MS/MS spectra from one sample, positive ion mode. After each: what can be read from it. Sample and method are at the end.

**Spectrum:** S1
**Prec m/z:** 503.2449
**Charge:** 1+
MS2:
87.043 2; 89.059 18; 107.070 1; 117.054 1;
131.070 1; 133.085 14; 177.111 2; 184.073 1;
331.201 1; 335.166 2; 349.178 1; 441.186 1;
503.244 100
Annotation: By mass alone: 133.085 C6H13O3+, 89.059 C4H9O2+, 87.043 C4H7O2+. Often a marker: 133.085 (polyethylene glycol unit), 89.059 (polyethylene glycol unit); isomers are possible. Elutes at 298 s.

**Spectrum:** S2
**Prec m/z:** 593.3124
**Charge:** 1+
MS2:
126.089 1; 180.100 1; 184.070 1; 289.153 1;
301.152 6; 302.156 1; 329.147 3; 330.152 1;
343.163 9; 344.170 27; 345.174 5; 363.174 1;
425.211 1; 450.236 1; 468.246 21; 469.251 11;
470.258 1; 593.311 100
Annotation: Ion formula C26H50NaO13+; adduct and structure open. This ion alone may not settle the call. Elutes at 308 s.

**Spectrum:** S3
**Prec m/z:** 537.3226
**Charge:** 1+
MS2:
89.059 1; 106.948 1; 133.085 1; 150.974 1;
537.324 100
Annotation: Likely formula C24H50O11 ([M+Na]+, ion C24H50NaO11+). Likely class: Organooxygen compounds. This ion alone may not settle the call. Elutes at 309 s.

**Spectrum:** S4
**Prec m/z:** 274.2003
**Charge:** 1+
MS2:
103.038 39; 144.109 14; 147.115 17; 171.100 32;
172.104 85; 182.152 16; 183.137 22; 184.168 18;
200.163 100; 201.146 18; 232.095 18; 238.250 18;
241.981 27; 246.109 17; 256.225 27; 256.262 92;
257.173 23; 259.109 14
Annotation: Tentative composition C14H28NO4+. Elutes at 312 s.

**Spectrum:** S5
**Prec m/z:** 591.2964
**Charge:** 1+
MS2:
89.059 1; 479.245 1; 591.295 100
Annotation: Likely formula C26H48O13 ([M+Na]+, ion C26H48NaO13+). This ion alone may not settle the call. Elutes at 314 s.

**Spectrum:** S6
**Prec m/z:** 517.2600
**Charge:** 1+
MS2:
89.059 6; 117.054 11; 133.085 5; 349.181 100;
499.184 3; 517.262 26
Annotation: By mass alone: 117.054 C5H9O3+, 89.059 C4H9O2+. Elutes at 334 s.

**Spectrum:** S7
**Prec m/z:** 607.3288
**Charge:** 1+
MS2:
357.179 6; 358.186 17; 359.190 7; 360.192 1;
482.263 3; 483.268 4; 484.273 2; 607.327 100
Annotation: Ion formula C27H52NaO13+; adduct and structure open. This ion alone may not settle the call. Elutes at 360 s.

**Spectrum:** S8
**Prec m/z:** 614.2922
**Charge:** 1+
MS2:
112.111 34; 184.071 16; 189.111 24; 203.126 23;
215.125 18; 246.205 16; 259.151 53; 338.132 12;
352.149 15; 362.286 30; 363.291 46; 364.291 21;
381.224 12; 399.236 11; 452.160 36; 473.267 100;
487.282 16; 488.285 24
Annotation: By mass alone: 112.111 C7H14N+. Elutes at 364 s.

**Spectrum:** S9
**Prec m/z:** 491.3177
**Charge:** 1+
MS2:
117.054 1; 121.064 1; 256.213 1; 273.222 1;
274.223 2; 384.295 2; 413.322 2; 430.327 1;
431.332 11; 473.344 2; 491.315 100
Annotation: Candidate ion formulas, none certain: C29H47O4S+, score 0.10. By mass alone: 121.064 C8H9O+, 117.054 C5H9O3+. Elutes at 425 s.

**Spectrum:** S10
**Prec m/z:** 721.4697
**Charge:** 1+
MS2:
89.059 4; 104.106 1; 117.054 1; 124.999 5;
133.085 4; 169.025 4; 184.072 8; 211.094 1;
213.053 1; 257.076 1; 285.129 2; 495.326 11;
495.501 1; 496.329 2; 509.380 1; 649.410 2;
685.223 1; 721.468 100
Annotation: By mass alone: 133.085 C6H13O3+, 104.106 C5H14NO+, 89.059 C4H9O2+. Often a marker: 133.085 (polyethylene glycol unit), 89.059 (polyethylene glycol unit); isomers are possible. Elutes at 570 s.

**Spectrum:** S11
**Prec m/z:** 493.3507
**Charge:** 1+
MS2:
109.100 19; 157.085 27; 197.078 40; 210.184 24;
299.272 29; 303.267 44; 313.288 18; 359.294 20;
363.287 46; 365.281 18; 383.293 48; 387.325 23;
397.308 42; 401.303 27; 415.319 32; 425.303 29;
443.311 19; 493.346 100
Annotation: Likely formula C29H48O6 ([M+H]+, ion C29H49O6+). Elutes at 674 s.

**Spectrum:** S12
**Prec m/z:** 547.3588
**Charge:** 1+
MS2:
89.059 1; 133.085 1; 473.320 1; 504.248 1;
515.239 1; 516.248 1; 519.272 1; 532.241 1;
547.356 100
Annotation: Tentative composition C27H56KO8+. This ion alone may not settle the call. Elutes at 675 s.

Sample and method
Source given for the study: environmental samples
Acquired on: LTQ Orbitrap Elite
Material: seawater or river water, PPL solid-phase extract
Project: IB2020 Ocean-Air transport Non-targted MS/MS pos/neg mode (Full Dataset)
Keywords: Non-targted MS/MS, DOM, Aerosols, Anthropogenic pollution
